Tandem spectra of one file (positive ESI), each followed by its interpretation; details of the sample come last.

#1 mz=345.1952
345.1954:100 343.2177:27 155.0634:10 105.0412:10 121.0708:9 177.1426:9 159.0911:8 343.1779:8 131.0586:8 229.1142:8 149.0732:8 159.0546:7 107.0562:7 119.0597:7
By mass alone: 159.0911 C10H11N2+. Eluted at 1.7 min.

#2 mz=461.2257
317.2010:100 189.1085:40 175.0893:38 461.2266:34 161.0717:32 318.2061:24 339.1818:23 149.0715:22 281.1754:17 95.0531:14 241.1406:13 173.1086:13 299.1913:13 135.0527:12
Unknown. Eluted at 6.7 min.

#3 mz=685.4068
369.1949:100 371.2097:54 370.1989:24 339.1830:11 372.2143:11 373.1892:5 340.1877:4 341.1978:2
Ranked ion formulas (unconfirmed): C38H57N2O9+, score 0.15. Eluted at 4.7 min.

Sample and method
MS platform: maXis
Run details: extract: dichloromethane-methanol (1:1); run type: standard; method: C18 reverse phase, ESI positive, maXis
Study: Sarcophyton coral samples from Palau
Keywords: coral
